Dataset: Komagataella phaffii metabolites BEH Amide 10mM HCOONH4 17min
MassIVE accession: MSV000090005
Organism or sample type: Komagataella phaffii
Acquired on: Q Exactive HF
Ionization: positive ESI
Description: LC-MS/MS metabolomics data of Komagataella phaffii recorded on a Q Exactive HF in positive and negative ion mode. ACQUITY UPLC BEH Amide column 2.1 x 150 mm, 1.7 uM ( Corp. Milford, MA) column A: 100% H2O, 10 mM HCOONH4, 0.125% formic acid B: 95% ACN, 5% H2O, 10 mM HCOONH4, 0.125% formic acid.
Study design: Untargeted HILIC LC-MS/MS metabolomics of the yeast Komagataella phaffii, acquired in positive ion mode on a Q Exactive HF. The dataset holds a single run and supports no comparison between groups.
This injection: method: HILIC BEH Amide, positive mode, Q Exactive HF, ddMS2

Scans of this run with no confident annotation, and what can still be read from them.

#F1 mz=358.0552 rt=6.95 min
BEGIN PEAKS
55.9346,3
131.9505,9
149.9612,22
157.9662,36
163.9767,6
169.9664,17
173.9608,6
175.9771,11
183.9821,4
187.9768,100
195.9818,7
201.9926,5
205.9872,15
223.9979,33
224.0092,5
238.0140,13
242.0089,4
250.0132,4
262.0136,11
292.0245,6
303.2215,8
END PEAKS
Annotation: Reads as inorganic or metal-containing ion. (p = 0.80)

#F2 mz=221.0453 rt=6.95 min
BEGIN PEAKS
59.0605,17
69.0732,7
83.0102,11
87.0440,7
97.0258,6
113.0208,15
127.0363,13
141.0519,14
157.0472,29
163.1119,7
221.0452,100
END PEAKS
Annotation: Fragments with one fitting formula: 59.0605 C2H7N2+. No formula scored well. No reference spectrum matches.

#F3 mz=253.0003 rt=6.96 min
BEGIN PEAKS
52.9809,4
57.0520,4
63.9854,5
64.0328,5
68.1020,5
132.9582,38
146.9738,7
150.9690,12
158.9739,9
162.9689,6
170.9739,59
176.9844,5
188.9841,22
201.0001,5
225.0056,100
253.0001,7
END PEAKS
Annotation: Mass differences fit CO to 225.0056, CH2O2 + H2O to 188.9841. Formula candidates: C5H12NaO6P2+ (score 0.32, explains 76%). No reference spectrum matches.

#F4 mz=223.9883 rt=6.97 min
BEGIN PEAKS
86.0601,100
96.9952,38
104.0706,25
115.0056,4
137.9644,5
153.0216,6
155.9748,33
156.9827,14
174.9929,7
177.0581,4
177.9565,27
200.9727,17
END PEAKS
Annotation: No formula scored well. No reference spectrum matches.

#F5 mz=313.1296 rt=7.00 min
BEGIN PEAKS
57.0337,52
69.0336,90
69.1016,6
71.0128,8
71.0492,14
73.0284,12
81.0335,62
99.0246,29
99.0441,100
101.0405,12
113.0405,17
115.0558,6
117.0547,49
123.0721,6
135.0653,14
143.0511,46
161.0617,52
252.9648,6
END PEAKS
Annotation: Fragments with one fitting formula: 135.0653 C5H11O4+, 117.0547 C5H9O3+, 99.0441 C5H7O2+, 81.0335 C5H5O+, 73.0284 C3H5O2+, 71.0492 C4H7O+, 71.0128 C3H3O2+, 69.0336 C4H5O+, 57.0337 C3H5O+. No formula scored well. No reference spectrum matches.

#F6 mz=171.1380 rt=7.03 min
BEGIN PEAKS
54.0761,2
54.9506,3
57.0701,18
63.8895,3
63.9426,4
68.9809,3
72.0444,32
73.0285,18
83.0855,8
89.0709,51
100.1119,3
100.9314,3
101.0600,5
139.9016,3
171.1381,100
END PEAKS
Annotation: Ion C10H19O2+, likely [M+H]+ of C10H18O2; structure open.

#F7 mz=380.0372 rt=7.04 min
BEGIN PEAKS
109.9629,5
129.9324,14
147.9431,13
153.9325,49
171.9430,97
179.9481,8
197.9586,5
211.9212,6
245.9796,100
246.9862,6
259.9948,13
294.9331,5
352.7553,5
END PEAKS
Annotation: Reads as inorganic or metal-containing ion. (p = 0.80)

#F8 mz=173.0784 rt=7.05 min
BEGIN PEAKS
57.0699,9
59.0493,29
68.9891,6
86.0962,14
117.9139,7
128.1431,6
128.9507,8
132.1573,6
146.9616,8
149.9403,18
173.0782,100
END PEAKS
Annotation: Fragments with one fitting formula: 59.0493 C3H7O+, 57.0699 C4H9+. No formula scored well. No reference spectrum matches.

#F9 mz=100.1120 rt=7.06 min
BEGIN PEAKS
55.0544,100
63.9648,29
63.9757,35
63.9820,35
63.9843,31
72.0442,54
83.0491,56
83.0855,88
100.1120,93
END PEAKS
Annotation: Composition C6H14N+; not identified further.

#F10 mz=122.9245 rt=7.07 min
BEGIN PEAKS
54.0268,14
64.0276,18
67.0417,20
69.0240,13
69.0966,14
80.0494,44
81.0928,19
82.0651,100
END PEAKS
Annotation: No formula scored well. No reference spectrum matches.

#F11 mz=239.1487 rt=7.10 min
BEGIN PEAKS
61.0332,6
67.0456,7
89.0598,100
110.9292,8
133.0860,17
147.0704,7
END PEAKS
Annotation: [M+H]+ of C10H22O6; best candidate, uncertain: pentaethylene glycol, OCCOCCOCCOCCOCCO. (p = 0.69).
Possible structures for C10H22O6 [M+H]+ (probability): pentaethylene glycol, OCCOCCOCCOCCOCCO (0.69); other (0.31)
Peaks: m/z 89.0598 C4H9O2+; m/z 133.0860 C6H13O3+

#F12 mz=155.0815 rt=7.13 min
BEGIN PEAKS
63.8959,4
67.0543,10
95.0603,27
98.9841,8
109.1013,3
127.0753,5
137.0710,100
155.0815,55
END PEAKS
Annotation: Ion C7H11N2O2+, likely [M+H]+ of C7H10N2O2; structure open. (p = 0.86).
Peaks: m/z 67.0543 C5H7+ loss of C2H4N2O2; m/z 95.0603 C5H7N2+ loss of C2H4O2; m/z 137.0710 C7H9N2O+ loss of H2O; m/z 155.0815 precursor

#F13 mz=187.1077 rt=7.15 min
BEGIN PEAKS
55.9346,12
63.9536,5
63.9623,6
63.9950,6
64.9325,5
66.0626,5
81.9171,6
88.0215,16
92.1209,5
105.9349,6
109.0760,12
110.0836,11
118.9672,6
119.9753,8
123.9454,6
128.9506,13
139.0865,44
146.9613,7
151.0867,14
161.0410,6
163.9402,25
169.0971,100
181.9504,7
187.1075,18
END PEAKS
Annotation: Ion C8H15N2O3+, likely [M+H]+ of C8H14N2O3; structure open. (p = 0.87).
Peaks: m/z 109.0760 C6H9N2+ loss of C2H6O3; m/z 139.0865 C7H11N2O+ loss of CH4O2; m/z 151.0867 C8H11N2O+ loss of 2 H2O; m/z 169.0971 C8H13N2O2+ loss of H2O; m/z 187.1075 precursor

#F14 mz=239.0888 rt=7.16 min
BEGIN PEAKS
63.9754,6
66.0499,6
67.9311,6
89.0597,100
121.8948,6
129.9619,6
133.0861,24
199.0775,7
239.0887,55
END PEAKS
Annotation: Fragments with one fitting formula: 133.0861 C6H13O3+, 89.0597 C4H9O2+. No formula scored well. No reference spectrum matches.

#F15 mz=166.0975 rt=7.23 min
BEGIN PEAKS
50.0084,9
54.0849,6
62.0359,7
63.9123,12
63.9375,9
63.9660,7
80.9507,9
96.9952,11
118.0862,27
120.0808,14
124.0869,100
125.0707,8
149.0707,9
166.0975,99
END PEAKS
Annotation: Mass differences fit C2H2O to 124.0869. Formula candidates: C8H12N3O+ (score 0.63, explains 40%). The first would be C8H11N3O as [M+H]+. If C8H12N3O+: fragment formulas: 149.0707 C8H9N2O+, 125.0707 C6H9N2O+, 124.0869 C6H10N3+. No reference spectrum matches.

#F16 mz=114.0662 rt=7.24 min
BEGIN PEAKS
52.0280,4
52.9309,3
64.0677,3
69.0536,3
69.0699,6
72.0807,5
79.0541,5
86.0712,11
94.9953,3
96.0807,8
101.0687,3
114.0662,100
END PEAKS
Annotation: Ion C4H8N3O+, likely [M+H]+ of C4H7N3O; structure open.

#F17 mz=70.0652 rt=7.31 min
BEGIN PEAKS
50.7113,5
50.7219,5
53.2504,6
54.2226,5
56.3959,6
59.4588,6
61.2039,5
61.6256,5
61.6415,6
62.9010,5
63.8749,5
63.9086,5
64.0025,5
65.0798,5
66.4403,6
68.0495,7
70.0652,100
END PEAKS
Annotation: Composition C4H8N+; not identified further.

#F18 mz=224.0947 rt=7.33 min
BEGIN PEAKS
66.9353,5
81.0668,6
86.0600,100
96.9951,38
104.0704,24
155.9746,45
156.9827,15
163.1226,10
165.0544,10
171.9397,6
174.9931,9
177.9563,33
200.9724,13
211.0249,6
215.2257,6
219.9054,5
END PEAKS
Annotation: Tentative composition C8H18NO4S+. (p = 0.66).
Peaks: m/z 86.0600 C4H8NO+; m/z 96.9951 CH5O3S+; m/z 104.0704 C4H10NO2+

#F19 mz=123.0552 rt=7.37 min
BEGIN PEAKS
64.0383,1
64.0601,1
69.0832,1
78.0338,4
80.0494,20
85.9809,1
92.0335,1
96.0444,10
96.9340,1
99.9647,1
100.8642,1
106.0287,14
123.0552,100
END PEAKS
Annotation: [M+H]+ of C6H6N2O, probably Nicotinamide, NC(=O)c1cccnc1. (p = 0.87).
Possible structures for C6H6N2O [M+H]+ (probability): Nicotinamide, NC(=O)c1cccnc1 (0.87); other (0.13)
Peaks: m/z 78.0338 C5H4N+ loss of CH3NO; m/z 80.0494 C5H6N+ loss of HNCO; m/z 96.0444 C5H6NO+ loss of HCN; m/z 106.0287 C6H4NO+ loss of NH3; m/z 123.0552 precursor
